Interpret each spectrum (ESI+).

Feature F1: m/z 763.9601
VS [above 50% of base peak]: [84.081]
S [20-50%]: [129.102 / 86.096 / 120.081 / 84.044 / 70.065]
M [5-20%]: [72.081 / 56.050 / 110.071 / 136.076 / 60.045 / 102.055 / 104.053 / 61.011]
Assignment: Low-mass fragments fit 136.076 C8H10NO+, 110.071 C5H8N3+, 102.055 C4H8NO2+, 86.096 C5H12N+, 84.081 C5H10N+, 84.044 C4H6NO+, 72.081 C4H10N+, 70.065 C4H8N+, 60.045 C2H6NO+, 56.050 C3H6N+. Formula: undetermined. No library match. RT 4.4 min.

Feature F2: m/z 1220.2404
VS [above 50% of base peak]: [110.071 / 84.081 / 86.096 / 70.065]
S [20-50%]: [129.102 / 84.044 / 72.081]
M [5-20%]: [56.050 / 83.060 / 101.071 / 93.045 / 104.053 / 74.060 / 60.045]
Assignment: Low-mass fragments fit 110.071 C5H8N3+, 101.071 C4H9N2O+, 93.045 C5H5N2+, 86.096 C5H12N+, 84.081 C5H10N+, 84.044 C4H6NO+, 83.060 C4H7N2+, 74.060 C3H8NO+, 72.081 C4H10N+, 70.065 C4H8N+, 60.045 C2H6NO+, 56.050 C3H6N+. Formula: undetermined. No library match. RT 4.5 min.

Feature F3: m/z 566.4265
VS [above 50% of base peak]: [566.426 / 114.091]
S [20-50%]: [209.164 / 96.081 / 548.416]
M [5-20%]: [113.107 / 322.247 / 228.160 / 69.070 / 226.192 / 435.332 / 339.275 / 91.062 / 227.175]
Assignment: Best ion formula, uncertain: C30H56N5O5+. Class: Lactams. Estimated probability 0.59. RT 4.4 min.
Possible structures for C30H55N5O5 [M+H]+ (probability): O=C1CCCCCNC(=O)CCCCCNC(=O)CCCCCNC(=O)CCCCCNC(=O)CCCCCN1 48%; none of these 52%
Peaks: 69.070: C5H9+; 96.081: C6H10N+; 113.107: C6H13N2+; 114.091: C6H12NO+; 209.164: C12H21N2O+; 226.192: C12H24N3O+; 227.175: C12H23N2O2+; 228.160: C12H22NO3+; 339.275: C18H35N4O2+; 435.332: C24H43N4O3+; 548.416: C30H54N5O4+ (H2O lost); 566.426: C30H56N5O5+ precursor

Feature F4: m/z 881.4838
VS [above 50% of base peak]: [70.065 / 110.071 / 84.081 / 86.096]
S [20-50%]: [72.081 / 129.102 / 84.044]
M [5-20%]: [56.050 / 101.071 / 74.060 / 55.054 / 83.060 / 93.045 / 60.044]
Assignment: Low-mass fragments fit 110.071 C5H8N3+, 101.071 C4H9N2O+, 93.045 C5H5N2+, 86.096 C5H12N+, 84.081 C5H10N+, 84.044 C4H6NO+, 83.060 C4H7N2+, 74.060 C3H8NO+, 72.081 C4H10N+, 70.065 C4H8N+, 60.044 C2H6NO+, 56.050 C3H6N+, 55.054 C4H7+. Formula: undetermined. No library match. RT 4.4 min.

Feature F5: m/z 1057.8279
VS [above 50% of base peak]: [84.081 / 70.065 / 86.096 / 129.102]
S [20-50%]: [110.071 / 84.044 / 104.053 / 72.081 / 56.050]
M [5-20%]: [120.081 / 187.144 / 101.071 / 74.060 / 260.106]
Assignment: Low-mass fragments fit 110.071 C5H8N3+, 101.071 C4H9N2O+, 86.096 C5H12N+, 84.081 C5H10N+, 84.044 C4H6NO+, 74.060 C3H8NO+, 72.081 C4H10N+, 70.065 C4H8N+, 56.050 C3H6N+. Formula: undetermined. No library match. RT 4.4 min.

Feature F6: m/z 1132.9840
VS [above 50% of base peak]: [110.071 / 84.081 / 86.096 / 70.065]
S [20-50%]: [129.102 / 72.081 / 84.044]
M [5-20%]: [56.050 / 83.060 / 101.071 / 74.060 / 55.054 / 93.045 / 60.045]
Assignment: Low-mass fragments fit 110.071 C5H8N3+, 101.071 C4H9N2O+, 93.045 C5H5N2+, 86.096 C5H12N+, 84.081 C5H10N+, 84.044 C4H6NO+, 83.060 C4H7N2+, 74.060 C3H8NO+, 72.081 C4H10N+, 70.065 C4H8N+, 60.045 C2H6NO+, 56.050 C3H6N+, 55.054 C4H7+. Formula: undetermined. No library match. RT 4.4 min.

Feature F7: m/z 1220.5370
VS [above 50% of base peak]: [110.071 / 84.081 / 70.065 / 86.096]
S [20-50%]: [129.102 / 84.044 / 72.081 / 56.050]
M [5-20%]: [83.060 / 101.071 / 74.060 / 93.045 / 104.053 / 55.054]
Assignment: Low-mass fragments fit 110.071 C5H8N3+, 101.071 C4H9N2O+, 93.045 C5H5N2+, 86.096 C5H12N+, 84.081 C5H10N+, 84.044 C4H6NO+, 83.060 C4H7N2+, 74.060 C3H8NO+, 72.081 C4H10N+, 70.065 C4H8N+, 56.050 C3H6N+, 55.054 C4H7+. Formula: undetermined. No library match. RT 4.4 min.

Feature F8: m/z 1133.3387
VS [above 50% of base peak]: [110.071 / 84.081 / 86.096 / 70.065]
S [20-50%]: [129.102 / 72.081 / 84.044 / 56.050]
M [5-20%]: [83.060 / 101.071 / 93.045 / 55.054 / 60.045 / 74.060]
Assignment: Low-mass fragments fit 110.071 C5H8N3+, 101.071 C4H9N2O+, 93.045 C5H5N2+, 86.096 C5H12N+, 84.081 C5H10N+, 84.044 C4H6NO+, 83.060 C4H7N2+, 74.060 C3H8NO+, 72.081 C4H10N+, 70.065 C4H8N+, 60.045 C2H6NO+, 56.050 C3H6N+, 55.054 C4H7+. Formula: undetermined. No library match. RT 4.4 min.

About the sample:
Sample origin: Mus musculus
Acquired on: Q Exactive
Material: liver
Extract: 70% methanol
Data set: BAAT knockout mouse metabolome
